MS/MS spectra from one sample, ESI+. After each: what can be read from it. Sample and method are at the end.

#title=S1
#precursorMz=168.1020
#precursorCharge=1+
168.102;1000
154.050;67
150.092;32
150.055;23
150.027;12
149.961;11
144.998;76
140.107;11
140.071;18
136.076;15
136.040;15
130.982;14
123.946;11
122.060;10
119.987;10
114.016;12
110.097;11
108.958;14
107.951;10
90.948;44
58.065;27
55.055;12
C9H14NO2+; most likely C9H13NO2 as [M+H]+. No structure assigned. RT 3.8 min.

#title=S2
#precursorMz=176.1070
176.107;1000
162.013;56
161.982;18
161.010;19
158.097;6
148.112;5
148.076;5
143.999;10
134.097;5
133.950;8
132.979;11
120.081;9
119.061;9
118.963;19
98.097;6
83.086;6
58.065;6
Tentative composition C11H14NO+. The call may need more than this one scan. RT 3.8 min.

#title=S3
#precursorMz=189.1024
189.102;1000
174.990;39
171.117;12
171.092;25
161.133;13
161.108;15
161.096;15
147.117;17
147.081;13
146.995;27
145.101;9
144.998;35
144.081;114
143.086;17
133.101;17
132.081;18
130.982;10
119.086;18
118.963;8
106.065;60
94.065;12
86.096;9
C11H13N2O+; most likely C11H12N2O as [M+H]+. No structure assigned. Estimated probability 0.84. RT 4.2 min.
Peak assignments: 189.102: C11H13N2O+ precursor | 171.092: C11H11N2+ loss of H2O | 161.108: C10H13N2+ loss of CO | 147.081: C10H11O+ loss of CH2N2 | 144.081: C10H10N+ loss of CH3NO | 133.101: C10H13+ loss of CN2O | 132.081: C9H10N+ loss of C2H3NO | 119.086: C9H11+ loss of C2H2N2O | 106.065: C7H8N+ loss of C4H5NO | 94.065: C6H8N+ loss of C5H5NO

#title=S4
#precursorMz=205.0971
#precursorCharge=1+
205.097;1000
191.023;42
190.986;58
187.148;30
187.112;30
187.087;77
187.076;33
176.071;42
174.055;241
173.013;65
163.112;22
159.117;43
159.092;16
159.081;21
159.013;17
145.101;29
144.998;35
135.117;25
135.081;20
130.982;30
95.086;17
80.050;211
C11H13N2O2+; most likely C11H12N2O2 as [M+H]+. No structure assigned. Estimated probability 0.82. RT 4.4 min.
Peak assignments: 205.097: C11H13N2O2+ precursor | 187.087: C11H11N2O+ loss of H2O | 176.071: C10H10NO2+ loss of CH3N | 174.055: C10H8NO2+ loss of CH5N | 159.092: C10H11N2+ loss of CH2O2 | 135.081: C9H11O+ loss of C2H2N2O | 95.086: C7H11+ loss of C4H2N2O2 | 80.050: C5H6N+ loss of C6H7NO2

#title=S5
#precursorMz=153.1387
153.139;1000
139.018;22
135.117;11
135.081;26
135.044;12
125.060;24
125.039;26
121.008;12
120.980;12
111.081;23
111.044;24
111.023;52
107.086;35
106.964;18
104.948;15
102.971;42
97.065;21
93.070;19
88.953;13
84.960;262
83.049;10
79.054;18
Tentative composition C9H17N2+. RT 4.7 min.

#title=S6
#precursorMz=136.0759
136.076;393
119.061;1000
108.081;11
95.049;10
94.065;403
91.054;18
Ion formula C8H10NO+; adduct and structure open. RT 5.0 min.

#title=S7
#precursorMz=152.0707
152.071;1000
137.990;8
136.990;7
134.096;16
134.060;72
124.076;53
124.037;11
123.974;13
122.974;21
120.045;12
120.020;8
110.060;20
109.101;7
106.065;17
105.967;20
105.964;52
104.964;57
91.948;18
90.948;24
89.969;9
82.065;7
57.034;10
Ion formula C8H10NO2+; adduct and structure open. RT 5.6 min.

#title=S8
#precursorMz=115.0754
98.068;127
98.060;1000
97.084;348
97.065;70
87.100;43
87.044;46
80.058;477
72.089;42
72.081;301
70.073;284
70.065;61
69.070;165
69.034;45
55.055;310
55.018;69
C6H11O2+; most likely C6H10O2 as [M+H]+. No structure assigned. RT 6.7 min.

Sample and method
Instrument: Q Exactive HF
Method: LC-HRMS Q Exactive HF, positive mode
Material: river surface water
Setting: river, Luxembourg monitoring
Extract: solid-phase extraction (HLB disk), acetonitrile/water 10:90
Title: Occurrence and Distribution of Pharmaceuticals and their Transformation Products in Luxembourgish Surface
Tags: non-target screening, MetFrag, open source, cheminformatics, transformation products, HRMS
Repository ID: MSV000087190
